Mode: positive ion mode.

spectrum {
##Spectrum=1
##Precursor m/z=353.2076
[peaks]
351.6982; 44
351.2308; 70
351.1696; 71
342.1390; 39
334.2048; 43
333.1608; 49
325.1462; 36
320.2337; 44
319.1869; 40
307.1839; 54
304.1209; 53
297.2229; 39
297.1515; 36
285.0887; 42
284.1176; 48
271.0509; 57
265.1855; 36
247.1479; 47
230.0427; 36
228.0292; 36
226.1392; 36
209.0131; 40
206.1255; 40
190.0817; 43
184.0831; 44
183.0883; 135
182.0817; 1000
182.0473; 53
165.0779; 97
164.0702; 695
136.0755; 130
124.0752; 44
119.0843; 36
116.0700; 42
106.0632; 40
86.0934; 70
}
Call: Tentative composition C18H29N2O5+. Confidence 0.71. RT = 3.9 min.
Peaks:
- m/z 183.0883 C9H13NO3+•
- m/z 182.0817 C9H12NO3+
- m/z 164.0702 C9H10NO2+
- m/z 136.0755 C8H10NO+
- m/z 124.0752 C7H10NO+
- m/z 116.0700 C5H10NO2+

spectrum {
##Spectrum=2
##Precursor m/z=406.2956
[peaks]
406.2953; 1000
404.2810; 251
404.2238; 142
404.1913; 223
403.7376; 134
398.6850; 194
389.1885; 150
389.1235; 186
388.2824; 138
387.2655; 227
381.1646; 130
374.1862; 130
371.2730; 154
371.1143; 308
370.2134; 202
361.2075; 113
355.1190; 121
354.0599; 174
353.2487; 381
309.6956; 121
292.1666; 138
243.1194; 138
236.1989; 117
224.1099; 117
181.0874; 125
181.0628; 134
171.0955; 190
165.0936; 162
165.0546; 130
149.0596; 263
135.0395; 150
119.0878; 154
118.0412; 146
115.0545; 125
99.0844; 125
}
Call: Tentative composition C24H40NO4+. Much of the strong signal is not assigned to this ion. RT = 4.0 min

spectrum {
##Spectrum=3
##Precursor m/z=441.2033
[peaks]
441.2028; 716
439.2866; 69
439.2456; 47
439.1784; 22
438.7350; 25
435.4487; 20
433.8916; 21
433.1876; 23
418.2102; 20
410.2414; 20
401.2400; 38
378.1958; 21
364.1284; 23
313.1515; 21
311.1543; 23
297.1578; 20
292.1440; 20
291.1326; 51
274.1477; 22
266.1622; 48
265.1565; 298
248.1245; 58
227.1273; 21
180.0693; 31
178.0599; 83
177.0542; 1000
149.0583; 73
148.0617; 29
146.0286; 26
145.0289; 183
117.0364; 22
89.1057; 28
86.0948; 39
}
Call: Likely Diferuloyl putrescine, COc1cc(C=CC(=O)NCCCCNC(=O)C=Cc2ccc(O)c(OC)c2)ccc1O or a close isomer (C24H28N2O6, [M+H]+). A better scan would help confirm this. Confidence 0.70. RT = 4.0 min.
Ranked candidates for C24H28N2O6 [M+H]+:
- Diferuloyl putrescine, COc1cc(C=CC(=O)NCCCCNC(=O)C=Cc2ccc(O)c(OC)c2)ccc1O (35%)
- COc1ccc(C=CC(=O)NCCCCNC(=O)C=Cc2ccc(OC)c(O)c2)cc1O (4%)
- COc1cc(C=CC(=O)N(CCCCN)C(=O)C=Cc2ccc(O)c(OC)c2)ccc1O (3%)
- none of these (58%)
Peaks:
- m/z 441.2028 C24H29N2O6+ (precursor)
- m/z 291.1326 C15H19N2O4+
- m/z 177.0542 C10H9O3+
- m/z 145.0289 C9H5O2+

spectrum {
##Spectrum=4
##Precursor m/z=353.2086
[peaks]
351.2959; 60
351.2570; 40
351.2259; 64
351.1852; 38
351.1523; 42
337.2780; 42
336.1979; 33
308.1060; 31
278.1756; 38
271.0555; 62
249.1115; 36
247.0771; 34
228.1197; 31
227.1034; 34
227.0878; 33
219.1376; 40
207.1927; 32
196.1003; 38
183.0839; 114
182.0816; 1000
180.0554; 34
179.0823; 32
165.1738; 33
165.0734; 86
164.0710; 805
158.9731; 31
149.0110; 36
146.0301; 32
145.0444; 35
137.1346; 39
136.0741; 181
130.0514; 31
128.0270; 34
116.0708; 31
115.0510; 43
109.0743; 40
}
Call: Tentative composition C18H29N2O5+. A better scan would help confirm this. Confidence 0.84. RT = 3.9 min.
Peaks:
- m/z 182.0816 C9H12NO3+
- m/z 164.0710 C9H10NO2+

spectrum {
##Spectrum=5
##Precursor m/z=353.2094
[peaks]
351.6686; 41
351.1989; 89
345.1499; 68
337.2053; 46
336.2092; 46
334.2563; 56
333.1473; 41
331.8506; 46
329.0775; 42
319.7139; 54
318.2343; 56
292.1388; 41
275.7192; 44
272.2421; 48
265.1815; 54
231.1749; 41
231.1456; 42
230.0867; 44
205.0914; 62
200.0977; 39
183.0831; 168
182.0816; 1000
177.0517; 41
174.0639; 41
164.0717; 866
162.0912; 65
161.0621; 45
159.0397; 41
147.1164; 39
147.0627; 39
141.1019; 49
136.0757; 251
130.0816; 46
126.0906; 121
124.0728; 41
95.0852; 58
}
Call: Tentative composition C18H29N2O5+. A better scan would help confirm this. Confidence 0.74. RT = 3.9 min.
Peaks:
- m/z 231.1749 C16H23O+
- m/z 182.0816 C9H12NO3+
- m/z 162.0912 C10H12NO+
- m/z 159.0397 C5H7N2O4+
- m/z 141.1019 C7H13N2O+
- m/z 136.0757 C8H10NO+
- m/z 126.0906 C7H12NO+
- m/z 95.0852 C7H11+

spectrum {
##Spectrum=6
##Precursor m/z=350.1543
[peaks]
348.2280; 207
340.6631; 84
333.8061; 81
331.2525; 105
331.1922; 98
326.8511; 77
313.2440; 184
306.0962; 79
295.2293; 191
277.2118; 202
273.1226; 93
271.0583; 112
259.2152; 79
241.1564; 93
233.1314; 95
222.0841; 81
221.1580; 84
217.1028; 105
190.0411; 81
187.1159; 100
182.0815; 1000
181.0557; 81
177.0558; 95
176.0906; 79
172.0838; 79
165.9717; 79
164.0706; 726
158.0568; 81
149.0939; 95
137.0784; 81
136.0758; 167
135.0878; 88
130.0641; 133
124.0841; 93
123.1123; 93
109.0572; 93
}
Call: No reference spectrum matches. Ranked ion formulas (unconfirmed): C17H24N3O3S+ 0.26. By mass alone: 136.0758 C8H10NO+, 130.0641 C9H8N+. Possible markers: 136.0758 (tyrosine immonium). RT = 3.9 min

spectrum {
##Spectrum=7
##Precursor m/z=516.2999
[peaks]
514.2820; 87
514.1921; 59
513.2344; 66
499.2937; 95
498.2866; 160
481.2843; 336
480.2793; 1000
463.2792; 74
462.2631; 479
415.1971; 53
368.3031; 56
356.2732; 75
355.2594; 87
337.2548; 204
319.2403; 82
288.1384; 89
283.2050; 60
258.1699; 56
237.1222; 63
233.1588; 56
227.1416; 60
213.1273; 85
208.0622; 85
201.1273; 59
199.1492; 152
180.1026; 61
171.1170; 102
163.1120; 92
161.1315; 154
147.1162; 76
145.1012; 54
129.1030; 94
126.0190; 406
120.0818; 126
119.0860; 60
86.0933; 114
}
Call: Tentatively taurohyocholic acid, CC(CCC(=O)NCCS(=O)(=O)O)C1CCC2C3C(O)C(O)C4CC(O)CCC4(C)C3CCC12C (C26H45NO7S, [M+H]+). Likely class: Steroids and steroid derivatives. Confidence 0.53. RT = 4.0 min.
Ranked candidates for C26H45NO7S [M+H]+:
- taurohyocholic acid, CC(CCC(=O)NCCS(=O)(=O)O)C1CCC2C3C(O)C(O)C4CC(O)CCC4(C)C3CCC12C (53%)
- CC(CCC(=O)NCCS(=O)(=O)O)C1CCC2C3CC(O)C4CC(O)CCC4(C)C3CC(O)C12C (7%)
- CC(CCC(=O)NCCS(=O)(=O)O)C1CCC2C3(O)CCC4CC(O)CCC4(C)C3CC(O)C12C (5%)
- none of these (35%)
Peaks:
- m/z 498.2866 C26H44NO6S+
- m/z 480.2793 C26H42NO5S+
- m/z 337.2548 C21H37OS+
- m/z 319.2403 C24H31+
- m/z 283.2050 C20H27O+
- m/z 258.1699 C13H24NO4+
- m/z 227.1416 C16H19O+
- m/z 213.1273 C15H17O+
- m/z 208.0622 C7H14NO4S+
- m/z 201.1273 C14H17O+
- m/z 171.1170 C13H15+
- m/z 163.1120 C11H15O+
- m/z 161.1315 C12H17+
- m/z 147.1162 C11H15+
- m/z 145.1012 C11H13+
- m/z 126.0190 C5H4NO3+
- m/z 119.0860 C9H11+

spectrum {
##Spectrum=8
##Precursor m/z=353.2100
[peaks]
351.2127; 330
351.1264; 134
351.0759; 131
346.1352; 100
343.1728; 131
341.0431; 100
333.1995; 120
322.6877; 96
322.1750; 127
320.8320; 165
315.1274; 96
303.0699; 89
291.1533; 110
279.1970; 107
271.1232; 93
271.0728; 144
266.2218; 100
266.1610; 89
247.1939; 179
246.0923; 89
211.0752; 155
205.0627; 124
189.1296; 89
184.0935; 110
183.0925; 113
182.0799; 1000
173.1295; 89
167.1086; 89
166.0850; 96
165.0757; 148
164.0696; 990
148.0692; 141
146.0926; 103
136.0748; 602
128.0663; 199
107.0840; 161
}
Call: Tentative composition C18H29N2O5+. A better scan would help confirm this. RT = 3.9 min

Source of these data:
Source: Mus musculus
Mass spectrometer: maXis
Antibiotics: none
Time: 11 months
Genotype: Iga knockout
Treatment: normal chow diet
Material: feces
Extract: ethanol-water (9:1)
Strain: C57Bl/6
Health: NASH, adenomas, no IgA
Method: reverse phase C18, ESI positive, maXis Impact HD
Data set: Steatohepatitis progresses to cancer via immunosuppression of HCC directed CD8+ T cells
